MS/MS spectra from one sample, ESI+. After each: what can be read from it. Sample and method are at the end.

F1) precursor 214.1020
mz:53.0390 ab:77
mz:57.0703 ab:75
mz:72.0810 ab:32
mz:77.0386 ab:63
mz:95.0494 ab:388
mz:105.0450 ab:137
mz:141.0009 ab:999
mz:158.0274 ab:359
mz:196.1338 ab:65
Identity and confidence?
By mass alone: 95.0494 C6H7O+, 77.0386 C6H5+, 57.0703 C4H9+, 53.0390 C4H5+. Formula: undetermined. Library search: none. It comes off at 205 s.

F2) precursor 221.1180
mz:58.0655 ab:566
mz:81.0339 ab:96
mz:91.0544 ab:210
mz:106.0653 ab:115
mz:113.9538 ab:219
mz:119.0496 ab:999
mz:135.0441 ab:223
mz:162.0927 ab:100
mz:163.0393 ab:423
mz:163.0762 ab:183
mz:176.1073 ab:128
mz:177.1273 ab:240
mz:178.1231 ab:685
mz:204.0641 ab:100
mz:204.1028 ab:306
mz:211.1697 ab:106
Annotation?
Best ion formula, uncertain: C13H17O3+. Some main peaks are unassigned, so the spectrum may be mixed. It comes off at 595 s.

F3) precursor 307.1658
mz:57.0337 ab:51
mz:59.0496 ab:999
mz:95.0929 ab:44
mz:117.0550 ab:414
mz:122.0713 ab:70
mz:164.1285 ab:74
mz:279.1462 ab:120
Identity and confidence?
Ranked ion formulas (unconfirmed): C16H23N2O4+, score 0.69. If right, neutral C16H22N2O4, [M+H]+. Under C16H23N2O4+: fragments: 164.1285 C7H18NO3+, 117.0550 C5H9O3+, 59.0496 C3H7O+, 57.0337 C3H5O+. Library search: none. It comes off at 609 s.

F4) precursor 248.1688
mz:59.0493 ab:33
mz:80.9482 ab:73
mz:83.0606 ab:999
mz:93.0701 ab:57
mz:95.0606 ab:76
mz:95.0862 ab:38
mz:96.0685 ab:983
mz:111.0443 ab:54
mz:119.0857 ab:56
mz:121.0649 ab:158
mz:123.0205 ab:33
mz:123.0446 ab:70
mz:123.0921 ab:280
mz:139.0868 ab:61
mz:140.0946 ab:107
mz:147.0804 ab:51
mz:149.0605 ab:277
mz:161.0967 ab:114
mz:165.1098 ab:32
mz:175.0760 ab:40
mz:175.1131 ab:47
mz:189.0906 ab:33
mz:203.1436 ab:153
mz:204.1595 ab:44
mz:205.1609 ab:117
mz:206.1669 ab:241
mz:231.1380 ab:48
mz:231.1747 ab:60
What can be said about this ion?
Formula: undetermined. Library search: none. It comes off at 808 s.

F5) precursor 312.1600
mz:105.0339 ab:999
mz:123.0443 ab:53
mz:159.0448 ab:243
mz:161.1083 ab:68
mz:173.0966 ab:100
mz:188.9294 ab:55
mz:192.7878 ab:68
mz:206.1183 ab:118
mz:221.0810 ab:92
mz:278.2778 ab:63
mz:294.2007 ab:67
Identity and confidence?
Best ion formula, uncertain: C19H22NO3+. Estimated probability 0.77. It comes off at 817 s.
Assigned peaks: 206.1183 C12H16NO2+; 173.0966 C12H13O+; 159.0448 C10H7O2+; 123.0443 C7H7O2+; 105.0339 C7H5O+

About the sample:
Instrument: Q Exactive
Preparation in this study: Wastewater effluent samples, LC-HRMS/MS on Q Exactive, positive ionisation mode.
Method: positive mode LC-MS/MS Q Exactive
Material: wastewater effluent
Project: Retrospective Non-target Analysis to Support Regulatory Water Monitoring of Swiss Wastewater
Tags: wastewater, wastewater effluent
Repository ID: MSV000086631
